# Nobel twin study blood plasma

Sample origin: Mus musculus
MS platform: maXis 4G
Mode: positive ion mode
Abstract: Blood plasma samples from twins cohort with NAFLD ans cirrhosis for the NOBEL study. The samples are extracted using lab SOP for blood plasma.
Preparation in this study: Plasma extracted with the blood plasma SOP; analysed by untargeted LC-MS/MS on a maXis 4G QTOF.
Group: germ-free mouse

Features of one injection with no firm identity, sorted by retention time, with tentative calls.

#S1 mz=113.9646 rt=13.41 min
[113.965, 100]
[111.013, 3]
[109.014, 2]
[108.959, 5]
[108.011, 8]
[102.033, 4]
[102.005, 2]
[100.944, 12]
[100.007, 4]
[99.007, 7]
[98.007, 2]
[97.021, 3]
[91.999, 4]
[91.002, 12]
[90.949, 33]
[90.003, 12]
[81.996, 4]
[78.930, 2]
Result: Reads as iron adduct ion (FeC2H4NO+). This scan alone may not settle the call. Estimated probability 0.94.

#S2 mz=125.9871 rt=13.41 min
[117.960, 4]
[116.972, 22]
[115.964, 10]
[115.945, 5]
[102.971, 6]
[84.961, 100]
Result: Likely inorganic or metal-containing ion. Estimated probability 0.80.

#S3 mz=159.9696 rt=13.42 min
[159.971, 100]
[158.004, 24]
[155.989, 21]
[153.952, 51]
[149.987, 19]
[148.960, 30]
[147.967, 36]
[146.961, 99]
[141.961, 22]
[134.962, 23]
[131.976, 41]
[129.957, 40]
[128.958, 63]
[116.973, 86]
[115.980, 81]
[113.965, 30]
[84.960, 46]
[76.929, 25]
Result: Likely inorganic or metal-containing ion. Estimated probability 0.65.

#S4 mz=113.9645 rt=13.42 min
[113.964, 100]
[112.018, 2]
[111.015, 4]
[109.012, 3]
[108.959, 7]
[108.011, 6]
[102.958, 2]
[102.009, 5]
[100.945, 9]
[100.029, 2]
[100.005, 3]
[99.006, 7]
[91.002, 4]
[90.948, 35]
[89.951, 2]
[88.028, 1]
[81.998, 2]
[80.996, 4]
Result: Likely inorganic or metal-containing ion. Estimated probability 0.80.

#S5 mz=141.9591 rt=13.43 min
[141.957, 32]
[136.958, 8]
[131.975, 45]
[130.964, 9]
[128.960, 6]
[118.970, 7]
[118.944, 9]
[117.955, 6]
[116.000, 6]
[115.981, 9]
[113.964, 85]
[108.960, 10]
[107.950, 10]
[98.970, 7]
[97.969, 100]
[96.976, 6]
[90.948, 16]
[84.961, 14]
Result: Likely inorganic or metal-containing ion. Estimated probability 0.80.

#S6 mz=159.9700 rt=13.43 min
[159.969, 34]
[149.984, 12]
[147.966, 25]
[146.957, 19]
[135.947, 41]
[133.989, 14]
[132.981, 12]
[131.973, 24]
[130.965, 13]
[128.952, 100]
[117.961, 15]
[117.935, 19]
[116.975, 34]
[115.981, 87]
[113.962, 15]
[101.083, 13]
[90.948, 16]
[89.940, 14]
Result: Likely inorganic or metal-containing ion. Estimated probability 0.65.

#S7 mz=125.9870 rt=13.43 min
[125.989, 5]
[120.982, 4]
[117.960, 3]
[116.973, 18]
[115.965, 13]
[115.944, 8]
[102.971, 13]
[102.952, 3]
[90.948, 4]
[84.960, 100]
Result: Likely inorganic or metal-containing ion. Estimated probability 0.80.

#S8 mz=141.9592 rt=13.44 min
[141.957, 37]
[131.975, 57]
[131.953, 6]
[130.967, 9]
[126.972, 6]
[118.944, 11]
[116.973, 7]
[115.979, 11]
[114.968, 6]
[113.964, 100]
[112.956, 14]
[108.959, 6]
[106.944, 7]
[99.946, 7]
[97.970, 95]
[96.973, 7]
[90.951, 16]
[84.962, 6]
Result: Likely inorganic or metal-containing ion. Estimated probability 0.80.

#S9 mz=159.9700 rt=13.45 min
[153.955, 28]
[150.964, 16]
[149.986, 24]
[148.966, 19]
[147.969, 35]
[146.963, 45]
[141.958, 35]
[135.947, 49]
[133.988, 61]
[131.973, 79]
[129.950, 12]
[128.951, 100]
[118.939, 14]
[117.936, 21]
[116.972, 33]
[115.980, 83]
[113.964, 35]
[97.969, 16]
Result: Likely inorganic or metal-containing ion. Estimated probability 0.80.

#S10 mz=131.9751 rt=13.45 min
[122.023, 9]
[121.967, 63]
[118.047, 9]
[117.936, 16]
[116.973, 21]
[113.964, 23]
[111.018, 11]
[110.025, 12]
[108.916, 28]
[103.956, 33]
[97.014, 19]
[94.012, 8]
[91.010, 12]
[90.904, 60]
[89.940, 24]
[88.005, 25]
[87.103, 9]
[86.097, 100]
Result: Likely inorganic or metal-containing ion. This scan alone may not settle the call. Estimated probability 0.78.

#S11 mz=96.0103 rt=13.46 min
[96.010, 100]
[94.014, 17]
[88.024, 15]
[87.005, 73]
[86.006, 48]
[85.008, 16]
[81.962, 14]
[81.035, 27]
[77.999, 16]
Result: Losses from the precursor: H2O to 77.999.

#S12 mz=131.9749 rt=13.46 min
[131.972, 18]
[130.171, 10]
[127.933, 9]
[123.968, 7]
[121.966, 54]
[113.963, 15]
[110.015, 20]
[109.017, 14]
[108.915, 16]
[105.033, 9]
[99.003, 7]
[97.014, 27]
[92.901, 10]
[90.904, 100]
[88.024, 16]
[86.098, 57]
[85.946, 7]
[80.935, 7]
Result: Likely inorganic or metal-containing ion. Estimated probability 0.65.

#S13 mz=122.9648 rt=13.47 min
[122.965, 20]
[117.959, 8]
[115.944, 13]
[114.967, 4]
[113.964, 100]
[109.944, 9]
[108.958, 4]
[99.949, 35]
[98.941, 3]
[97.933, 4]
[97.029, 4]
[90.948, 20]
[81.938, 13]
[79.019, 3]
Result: Likely inorganic or metal-containing ion. Estimated probability 0.80.

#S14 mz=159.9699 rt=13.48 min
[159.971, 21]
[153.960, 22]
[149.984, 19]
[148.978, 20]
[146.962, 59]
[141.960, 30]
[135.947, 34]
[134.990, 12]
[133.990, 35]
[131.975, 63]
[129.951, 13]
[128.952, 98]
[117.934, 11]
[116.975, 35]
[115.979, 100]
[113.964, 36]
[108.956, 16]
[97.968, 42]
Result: Likely inorganic or metal-containing ion. Estimated probability 0.80.

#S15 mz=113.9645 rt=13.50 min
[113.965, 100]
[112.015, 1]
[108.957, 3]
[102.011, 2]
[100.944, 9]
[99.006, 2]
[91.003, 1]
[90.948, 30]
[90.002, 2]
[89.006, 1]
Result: Likely inorganic or metal-containing ion. Estimated probability 0.80.

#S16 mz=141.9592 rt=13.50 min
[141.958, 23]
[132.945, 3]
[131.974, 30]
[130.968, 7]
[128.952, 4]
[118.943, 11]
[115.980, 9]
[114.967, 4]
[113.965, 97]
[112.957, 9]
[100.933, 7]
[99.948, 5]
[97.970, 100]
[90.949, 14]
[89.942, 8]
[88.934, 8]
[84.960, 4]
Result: Likely inorganic or metal-containing ion. Estimated probability 0.80.

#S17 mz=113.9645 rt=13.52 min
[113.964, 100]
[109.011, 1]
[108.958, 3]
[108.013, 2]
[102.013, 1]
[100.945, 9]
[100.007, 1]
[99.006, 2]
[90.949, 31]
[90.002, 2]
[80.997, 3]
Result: Likely inorganic or metal-containing ion. Estimated probability 0.80.

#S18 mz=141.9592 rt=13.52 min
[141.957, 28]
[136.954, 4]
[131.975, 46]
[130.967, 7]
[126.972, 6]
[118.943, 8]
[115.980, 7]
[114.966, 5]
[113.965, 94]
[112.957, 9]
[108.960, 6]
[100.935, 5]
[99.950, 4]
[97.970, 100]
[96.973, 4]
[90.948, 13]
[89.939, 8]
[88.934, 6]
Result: Likely inorganic or metal-containing ion. Estimated probability 0.80.

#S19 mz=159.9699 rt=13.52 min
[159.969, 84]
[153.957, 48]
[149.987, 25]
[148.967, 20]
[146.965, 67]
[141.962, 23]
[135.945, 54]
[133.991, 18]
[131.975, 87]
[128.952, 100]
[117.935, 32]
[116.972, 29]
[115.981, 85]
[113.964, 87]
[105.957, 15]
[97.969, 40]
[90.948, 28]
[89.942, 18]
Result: Likely inorganic or metal-containing ion. Estimated probability 0.80.

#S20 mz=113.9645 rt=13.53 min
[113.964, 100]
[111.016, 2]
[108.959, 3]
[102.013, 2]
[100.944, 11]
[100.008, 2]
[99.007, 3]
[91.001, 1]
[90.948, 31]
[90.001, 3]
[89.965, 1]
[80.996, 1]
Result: Likely inorganic or metal-containing ion. Estimated probability 0.80.

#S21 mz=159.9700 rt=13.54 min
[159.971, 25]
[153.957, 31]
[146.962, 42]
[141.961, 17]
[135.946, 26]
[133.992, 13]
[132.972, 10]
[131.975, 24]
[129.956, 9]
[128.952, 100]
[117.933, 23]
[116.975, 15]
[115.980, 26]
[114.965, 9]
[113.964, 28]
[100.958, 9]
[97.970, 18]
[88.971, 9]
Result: Likely inorganic or metal-containing ion. Estimated probability 0.80.

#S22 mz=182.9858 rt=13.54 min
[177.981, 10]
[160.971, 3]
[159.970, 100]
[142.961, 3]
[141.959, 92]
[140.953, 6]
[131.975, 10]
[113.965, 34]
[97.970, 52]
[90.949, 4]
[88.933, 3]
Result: Likely inorganic or metal-containing ion. Estimated probability 0.80.

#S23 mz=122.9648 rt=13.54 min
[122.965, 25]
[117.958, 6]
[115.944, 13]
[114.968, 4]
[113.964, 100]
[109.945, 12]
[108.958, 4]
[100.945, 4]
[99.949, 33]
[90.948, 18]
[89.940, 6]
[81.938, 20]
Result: Likely inorganic or metal-containing ion. Estimated probability 0.80.

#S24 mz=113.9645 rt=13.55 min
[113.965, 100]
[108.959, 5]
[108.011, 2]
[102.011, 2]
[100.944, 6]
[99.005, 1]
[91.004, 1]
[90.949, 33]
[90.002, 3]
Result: Likely inorganic or metal-containing ion. Estimated probability 0.80.

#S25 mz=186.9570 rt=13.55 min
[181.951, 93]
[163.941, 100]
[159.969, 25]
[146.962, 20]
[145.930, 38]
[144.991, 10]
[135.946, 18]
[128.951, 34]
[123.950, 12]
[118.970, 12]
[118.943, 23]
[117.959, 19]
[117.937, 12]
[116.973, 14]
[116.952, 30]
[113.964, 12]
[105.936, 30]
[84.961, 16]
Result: Likely inorganic or metal-containing ion. Estimated probability 0.80.
